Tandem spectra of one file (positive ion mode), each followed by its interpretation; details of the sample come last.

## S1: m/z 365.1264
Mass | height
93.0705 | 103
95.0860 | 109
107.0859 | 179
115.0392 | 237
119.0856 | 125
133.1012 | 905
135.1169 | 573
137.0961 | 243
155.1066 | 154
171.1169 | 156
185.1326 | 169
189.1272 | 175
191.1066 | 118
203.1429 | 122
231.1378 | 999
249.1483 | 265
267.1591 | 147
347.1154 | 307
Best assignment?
Ion C15H25O8S+, likely [M+H]+ of C15H24O8S; structure open. Another ion of the same compound would help confirm this. Retention 4.8 min.
Peak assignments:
93.0705: C7H9+
95.0860: C7H11+
107.0859: C8H11+
115.0392: C5H7O3+
119.0856: C9H11+
135.1169: C10H15+
137.0961: C9H13O+
155.1066: C9H15O2+
171.1169: C13H15+
185.1326: C14H17+
189.1272: C13H17O+
191.1066: C12H15O2+
203.1429: C14H19O+
267.1591: C15H23O4+ (H2O4S lost)

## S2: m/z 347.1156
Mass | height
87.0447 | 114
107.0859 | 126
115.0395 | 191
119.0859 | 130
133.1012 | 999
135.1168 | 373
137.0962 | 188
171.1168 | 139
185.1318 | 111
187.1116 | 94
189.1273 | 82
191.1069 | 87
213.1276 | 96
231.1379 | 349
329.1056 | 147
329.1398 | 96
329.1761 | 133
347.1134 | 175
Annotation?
Candidate ion formulas, none certain: C15H23O7S+ (score 0.44, explains 68%); C18H20ClN2O3+ (score 0.38, explains 79%). Mass differences fit H2O to 329.1056. Low-mass fragments fit 171.1168 C13H15+, 137.0962 C9H13O+, 135.1168 C10H15+, 119.0859 C9H11+, 115.0395 C5H7O3+, 107.0859 C8H11+. Retention 4.9 min.

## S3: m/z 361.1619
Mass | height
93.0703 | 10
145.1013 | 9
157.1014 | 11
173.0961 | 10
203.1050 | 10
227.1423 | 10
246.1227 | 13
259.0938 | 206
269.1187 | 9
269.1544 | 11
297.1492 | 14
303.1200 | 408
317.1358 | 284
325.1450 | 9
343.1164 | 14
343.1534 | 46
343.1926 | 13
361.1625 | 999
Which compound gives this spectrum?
Ion C18H26NaO6+, likely [M+Na]+ of C18H26O6; structure open. Another ion of the same compound would help confirm this. Retention 4.9 min.
Peak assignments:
259.0938: C13H16NaO4+
303.1200: C15H20NaO5+ (C3H6O lost)
317.1358: C16H22NaO5+ (C2H4O lost)
361.1625: C18H26NaO6+ (precursor)

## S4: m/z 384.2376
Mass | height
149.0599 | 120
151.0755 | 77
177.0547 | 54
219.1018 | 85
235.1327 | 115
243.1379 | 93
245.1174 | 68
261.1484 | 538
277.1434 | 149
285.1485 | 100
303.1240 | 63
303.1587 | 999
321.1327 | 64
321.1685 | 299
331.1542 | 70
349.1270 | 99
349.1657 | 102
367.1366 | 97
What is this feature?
Best ion formula, uncertain: C20H34NO6+. Retention 4.9 min.
Peak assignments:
149.0599: C9H9O2+
151.0755: C9H11O2+
177.0547: C10H9O3+
235.1327: C14H19O3+
285.1485: C18H21O3+ (C2H13NO3 lost)
303.1587: C18H23O4+ (C2H11NO2 lost)

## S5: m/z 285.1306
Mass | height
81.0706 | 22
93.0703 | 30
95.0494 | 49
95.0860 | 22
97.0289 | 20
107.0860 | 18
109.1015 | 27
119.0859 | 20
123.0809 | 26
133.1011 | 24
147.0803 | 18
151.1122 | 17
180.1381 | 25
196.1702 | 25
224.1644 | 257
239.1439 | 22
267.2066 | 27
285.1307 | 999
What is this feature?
Low-mass fragments fit 147.0803 C10H11O+, 123.0809 C8H11O+, 119.0859 C9H11+, 109.1015 C8H13+, 107.0860 C8H11+, 95.0860 C7H11+, 95.0494 C6H7O+, 93.0703 C7H9+. Retention 4.9 min.

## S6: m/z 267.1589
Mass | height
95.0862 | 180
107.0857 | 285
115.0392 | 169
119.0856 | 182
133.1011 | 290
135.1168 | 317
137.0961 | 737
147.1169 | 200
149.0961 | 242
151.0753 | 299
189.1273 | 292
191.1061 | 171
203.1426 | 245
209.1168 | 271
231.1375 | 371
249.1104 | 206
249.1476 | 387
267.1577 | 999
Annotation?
Mass differences fit 2 H2O to 231.1375, CH2O2 + H2O to 203.1426, C5H8O4 to 135.1168. Low-mass fragments fit 149.0961 C10H13O+, 147.1169 C11H15+, 137.0961 C9H13O+, 135.1168 C10H15+, 119.0856 C9H11+, 115.0392 C5H7O3+, 107.0857 C8H11+. Retention 5.1 min.

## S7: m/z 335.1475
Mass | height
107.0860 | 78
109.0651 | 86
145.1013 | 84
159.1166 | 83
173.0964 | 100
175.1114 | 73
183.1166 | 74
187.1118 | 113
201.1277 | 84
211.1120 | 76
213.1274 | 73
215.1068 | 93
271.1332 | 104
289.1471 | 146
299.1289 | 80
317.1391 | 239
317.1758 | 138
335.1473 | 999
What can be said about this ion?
Mass differences fit H2O to 317.1391, CH2O2 + H2O to 271.1332, C6H10O5 to 173.0964, C6H8O6 to 159.1166. Low-mass fragments fit 159.1166 C12H15+, 109.0651 C7H9O+, 107.0860 C8H11+. Retention 5.1 min.

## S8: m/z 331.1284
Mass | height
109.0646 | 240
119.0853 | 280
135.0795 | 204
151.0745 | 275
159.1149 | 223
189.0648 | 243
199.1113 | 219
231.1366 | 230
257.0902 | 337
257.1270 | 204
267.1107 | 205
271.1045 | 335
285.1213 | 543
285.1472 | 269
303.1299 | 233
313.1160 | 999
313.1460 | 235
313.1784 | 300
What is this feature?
Low-mass fragments fit 119.0853 C9H11+, 109.0646 C7H9O+. Retention 5.1 min.

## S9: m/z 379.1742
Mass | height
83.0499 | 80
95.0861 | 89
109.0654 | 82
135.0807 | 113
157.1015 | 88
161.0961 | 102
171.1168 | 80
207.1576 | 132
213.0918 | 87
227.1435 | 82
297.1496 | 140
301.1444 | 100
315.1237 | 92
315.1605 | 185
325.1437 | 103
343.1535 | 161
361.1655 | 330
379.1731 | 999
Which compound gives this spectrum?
Mass differences fit H2O to 361.1655, 2 H2O to 343.1535, 3 H2O to 325.1437. Low-mass fragments fit 171.1168 C13H15+, 161.0961 C11H13O+, 157.1015 C12H13+, 135.0807 C9H11O+, 109.0654 C7H9O+, 95.0861 C7H11+. Retention 5.1 min.

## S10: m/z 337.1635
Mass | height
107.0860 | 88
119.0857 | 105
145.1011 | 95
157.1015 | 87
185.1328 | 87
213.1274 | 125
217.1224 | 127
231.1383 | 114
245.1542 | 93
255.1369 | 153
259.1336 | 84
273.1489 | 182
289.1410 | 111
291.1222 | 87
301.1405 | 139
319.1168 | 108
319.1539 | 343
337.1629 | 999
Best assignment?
Mass differences fit H2O to 319.1539, C2H6O to 291.1222, CH2O2 + H2O to 273.1489, C6H12O6 to 157.1015. Low-mass fragments fit 157.1015 C12H13+, 119.0857 C9H11+, 107.0860 C8H11+. Retention 5.2 min.

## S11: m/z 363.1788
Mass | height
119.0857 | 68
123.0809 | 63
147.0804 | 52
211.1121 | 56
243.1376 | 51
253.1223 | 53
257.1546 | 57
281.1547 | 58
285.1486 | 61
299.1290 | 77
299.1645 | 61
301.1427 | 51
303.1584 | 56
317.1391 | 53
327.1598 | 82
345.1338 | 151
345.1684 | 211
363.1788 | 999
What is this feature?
Best ion formula, uncertain: C20H27O6+. Retention 5.2 min.
Peak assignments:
119.0857: C9H11+
123.0809: C8H11O+
147.0804: C10H11O+
211.1121: C15H15O+
243.1376: C16H19O2+
253.1223: C17H17O2+
257.1546: C17H21O2+
281.1547: C19H21O2+ (CH6O4 lost)
285.1486: C18H21O3+ (C2H6O3 lost)
299.1290: C18H19O4+ (C2H8O2 lost)
299.1645: C19H23O3+ (CH2O2 + H2O lost)
317.1391: C18H21O5+ (C2H6O lost)
327.1598: C20H23O4+ (2 H2O lost)
363.1788: C20H27O6+ (precursor)

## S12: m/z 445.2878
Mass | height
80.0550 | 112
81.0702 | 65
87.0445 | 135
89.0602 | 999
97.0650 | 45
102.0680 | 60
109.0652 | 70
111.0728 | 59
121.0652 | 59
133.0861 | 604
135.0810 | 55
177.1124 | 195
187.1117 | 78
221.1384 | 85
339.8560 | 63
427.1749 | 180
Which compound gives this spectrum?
Low-mass fragments fit 135.0810 C9H11O+, 121.0652 C8H9O+, 109.0652 C7H9O+, 89.0602 C4H9O2+, 87.0445 C4H7O2+, 81.0702 C6H9+. Retention 5.3 min.

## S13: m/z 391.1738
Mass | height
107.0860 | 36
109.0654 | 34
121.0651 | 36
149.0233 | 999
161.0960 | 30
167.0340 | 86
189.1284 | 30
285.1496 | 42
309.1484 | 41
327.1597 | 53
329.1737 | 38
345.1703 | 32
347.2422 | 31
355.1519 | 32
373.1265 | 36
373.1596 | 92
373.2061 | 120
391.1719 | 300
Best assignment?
Ion C21H27O7+, likely [M+H]+ of C21H26O7; structure open. Retention 5.3 min.
Candidates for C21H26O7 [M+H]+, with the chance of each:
Salvinorin B, COC(=O)C1CC(O)C(=O)C2C1(C)CCC1C(=O)OC(c3ccoc3)CC12C: 24%
C=C1CC23CC1(O)CCC2C12C=COC(O1)C(C)(C(=O)OC)C2C3C(=O)OC: 10%
CCOC(=O)C1CC(O)CC2C1C1CC3(OC(c4ccoc4)CC23C)C(=O)O1: 6%
not listed: 60%
Peak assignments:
149.0233: C8H5O3+
167.0340: C8H7O4+
285.1496: C18H21O3+
309.1484: C20H21O3+ (CH6O4 lost)
327.1597: C20H23O4+ (CH2O2 + H2O lost)
391.1719: C21H27O7+ (precursor)

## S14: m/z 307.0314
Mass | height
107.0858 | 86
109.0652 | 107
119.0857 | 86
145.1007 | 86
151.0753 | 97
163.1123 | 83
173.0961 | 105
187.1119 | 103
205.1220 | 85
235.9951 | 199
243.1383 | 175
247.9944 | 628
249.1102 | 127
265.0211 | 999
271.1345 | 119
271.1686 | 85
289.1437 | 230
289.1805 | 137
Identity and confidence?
Candidate ion formulas, none certain: C12H11N4O2S2+ (score 0.19, explains 48%). Mass differences fit C2H2O to 265.0211. Retention 5.4 min.

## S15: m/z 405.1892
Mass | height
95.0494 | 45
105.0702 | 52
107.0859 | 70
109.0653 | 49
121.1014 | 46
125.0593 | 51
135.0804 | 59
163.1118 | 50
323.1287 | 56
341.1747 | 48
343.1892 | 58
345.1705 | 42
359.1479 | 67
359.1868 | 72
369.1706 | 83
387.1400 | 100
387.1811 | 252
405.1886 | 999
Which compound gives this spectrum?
Mass differences fit C2H6O to 359.1479, CH2O2 + H2O to 341.1747. Low-mass fragments fit 163.1118 C11H15O+, 135.0804 C9H11O+, 109.0653 C7H9O+, 107.0859 C8H11+, 105.0702 C8H9+, 95.0494 C6H7O+. Retention 5.4 min.

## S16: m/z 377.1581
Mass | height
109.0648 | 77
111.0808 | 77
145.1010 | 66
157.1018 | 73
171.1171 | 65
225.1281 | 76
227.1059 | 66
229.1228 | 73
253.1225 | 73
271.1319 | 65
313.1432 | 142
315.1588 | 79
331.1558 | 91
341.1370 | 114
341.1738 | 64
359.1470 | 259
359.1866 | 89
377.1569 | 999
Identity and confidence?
Mass differences fit 2 H2O to 341.1370, CH2O2 + H2O to 313.1432. Low-mass fragments fit 171.1171 C13H15+, 157.1018 C12H13+, 111.0808 C7H11O+, 109.0648 C7H9O+. Retention 5.5 min.

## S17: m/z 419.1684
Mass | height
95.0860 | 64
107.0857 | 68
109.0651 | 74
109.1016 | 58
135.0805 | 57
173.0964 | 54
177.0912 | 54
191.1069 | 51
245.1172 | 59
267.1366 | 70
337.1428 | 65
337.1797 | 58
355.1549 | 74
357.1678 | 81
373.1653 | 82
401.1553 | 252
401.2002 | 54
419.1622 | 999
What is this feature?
Mass differences fit CH2O2 to 373.1653. Low-mass fragments fit 135.0805 C9H11O+, 109.1016 C8H13+, 109.0651 C7H9O+, 107.0857 C8H11+, 95.0860 C7H11+. Retention 5.5 min.

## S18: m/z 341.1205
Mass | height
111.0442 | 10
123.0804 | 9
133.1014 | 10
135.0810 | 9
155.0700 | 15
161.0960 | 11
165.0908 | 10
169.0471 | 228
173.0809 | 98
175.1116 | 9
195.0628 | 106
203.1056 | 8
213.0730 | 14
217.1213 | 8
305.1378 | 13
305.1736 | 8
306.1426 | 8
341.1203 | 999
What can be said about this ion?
[M+Na]+ of C14H22O8; a weak lead is 6-[2-(5-carboxypentanoyloxy)ethoxy]-6-oxohexanoic acid, O=C(O)CCCCC(=O)OCCOC(=O)CCCCC(=O)O or something close to it. Retention 5.5 min.
Candidates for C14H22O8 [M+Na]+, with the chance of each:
6-[2-(5-carboxypentanoyloxy)ethoxy]-6-oxohexanoic acid, O=C(O)CCCCC(=O)OCCOC(=O)CCCCC(=O)O: 36%
not listed: 64%
Peak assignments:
111.0442: C6H7O2+
155.0700: C8H11O3+
161.0960: C11H13O+
165.0908: C10H13O2+
169.0471: C6H10NaO4+
173.0809: C8H13O4+
195.0628: C8H12NaO4+
213.0730: C8H14NaO5+
341.1203: C14H22NaO8+ (precursor)

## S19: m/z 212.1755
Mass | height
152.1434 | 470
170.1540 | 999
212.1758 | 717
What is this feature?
Ion C11H22N3O+, likely [M+H]+ of C11H21N3O; structure open. Retention 5.5 min.
Peak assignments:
152.1434: C10H18N+ (CH4N2O lost)
170.1540: C10H20NO+ (CH2N2 lost)
212.1758: C11H22N3O+ (precursor)

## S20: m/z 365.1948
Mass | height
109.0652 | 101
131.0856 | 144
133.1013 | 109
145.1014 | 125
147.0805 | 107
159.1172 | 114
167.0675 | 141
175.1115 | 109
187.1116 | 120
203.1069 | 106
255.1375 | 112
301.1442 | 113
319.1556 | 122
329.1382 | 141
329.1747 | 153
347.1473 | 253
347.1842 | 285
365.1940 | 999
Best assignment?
Mass differences fit H2O to 347.1842, 2 H2O to 329.1747. Low-mass fragments fit 159.1172 C12H15+, 131.0856 C10H11+, 109.0652 C7H9O+. Retention 5.6 min.

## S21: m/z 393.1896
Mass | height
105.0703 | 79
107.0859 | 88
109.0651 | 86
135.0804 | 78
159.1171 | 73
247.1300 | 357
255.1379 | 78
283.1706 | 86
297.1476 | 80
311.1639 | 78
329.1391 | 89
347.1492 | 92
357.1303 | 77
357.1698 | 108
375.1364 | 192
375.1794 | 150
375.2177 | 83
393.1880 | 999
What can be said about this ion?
Mass differences fit H2O to 375.1794, 2 H2O to 357.1698, C2H6O to 347.1492. Low-mass fragments fit 159.1171 C12H15+, 135.0804 C9H11O+, 109.0651 C7H9O+, 107.0859 C8H11+, 105.0703 C8H9+. Retention 5.6 min.

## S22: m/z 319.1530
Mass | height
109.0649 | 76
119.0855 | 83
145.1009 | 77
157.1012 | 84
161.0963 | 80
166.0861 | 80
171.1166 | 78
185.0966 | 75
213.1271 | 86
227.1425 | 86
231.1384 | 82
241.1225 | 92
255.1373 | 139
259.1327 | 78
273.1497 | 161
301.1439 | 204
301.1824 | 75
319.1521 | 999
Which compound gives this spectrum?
Mass differences fit H2O to 301.1439, C2H4O2 to 259.1327, CH2O2 + H2O to 255.1373, C6H10O5 to 157.1012. Low-mass fragments fit 171.1166 C13H15+, 157.1012 C12H13+, 119.0855 C9H11+, 109.0649 C7H9O+. Retention 5.6 min.

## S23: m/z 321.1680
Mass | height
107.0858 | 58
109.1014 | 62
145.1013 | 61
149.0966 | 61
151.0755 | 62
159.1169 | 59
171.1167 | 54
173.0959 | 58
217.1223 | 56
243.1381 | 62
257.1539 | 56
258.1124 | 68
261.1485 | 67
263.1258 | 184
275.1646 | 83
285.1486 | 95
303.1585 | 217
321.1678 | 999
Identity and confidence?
Mass differences fit H2O to 303.1585, 2 H2O to 285.1486, CH2O2 to 275.1646, C2H4O2 to 261.1485. Low-mass fragments fit 173.0959 C12H13O+, 171.1167 C13H15+, 159.1169 C12H15+, 149.0966 C10H13O+, 109.1014 C8H13+, 107.0858 C8H11+. Retention 5.7 min.

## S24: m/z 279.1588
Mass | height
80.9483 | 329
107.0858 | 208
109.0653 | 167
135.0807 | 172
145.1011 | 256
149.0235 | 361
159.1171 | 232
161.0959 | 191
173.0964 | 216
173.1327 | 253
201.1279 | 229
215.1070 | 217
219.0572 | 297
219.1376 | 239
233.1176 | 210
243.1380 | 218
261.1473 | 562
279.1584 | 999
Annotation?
Ion C16H23O4+, likely [M+H]+ of C16H22O4; structure open. Retention 5.7 min.
Peak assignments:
107.0858: C8H11+
109.0653: C7H9O+
135.0807: C9H11O+
149.0235: C8H5O3+
159.1171: C12H15+
161.0959: C11H13O+
173.0964: C12H13O+
173.1327: C13H17+
201.1279: C14H17O+ (C2H6O3 lost)
215.1070: C14H15O2+ (C2H8O2 lost)
219.1376: C14H19O2+ (C2H4O2 lost)
233.1176: C14H17O3+ (C2H6O lost)
243.1380: C16H19O2+ (2 H2O lost)
279.1584: C16H23O4+ (precursor)

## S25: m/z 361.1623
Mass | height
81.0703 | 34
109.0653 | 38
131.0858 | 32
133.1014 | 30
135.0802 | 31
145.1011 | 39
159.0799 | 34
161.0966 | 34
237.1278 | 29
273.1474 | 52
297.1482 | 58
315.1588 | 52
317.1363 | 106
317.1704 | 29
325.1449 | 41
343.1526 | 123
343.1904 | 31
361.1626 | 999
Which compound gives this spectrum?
Best ion formula, uncertain: C18H26NaO6+. Retention 5.7 min.
Peak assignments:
81.0703: C6H9+
109.0653: C7H9O+
131.0858: C10H11+
135.0802: C9H11O+
159.0799: C11H11O+
161.0966: C11H13O+
237.1278: C17H17O+
273.1474: C15H22NaO3+ (C3H4O3 lost)
317.1363: C16H22NaO5+ (C2H4O lost)
343.1526: C18H24NaO5+ (H2O lost)
361.1626: C18H26NaO6+ (precursor)

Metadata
Source given for the study: environmental samples
Instrument: Q Exactive
Preparation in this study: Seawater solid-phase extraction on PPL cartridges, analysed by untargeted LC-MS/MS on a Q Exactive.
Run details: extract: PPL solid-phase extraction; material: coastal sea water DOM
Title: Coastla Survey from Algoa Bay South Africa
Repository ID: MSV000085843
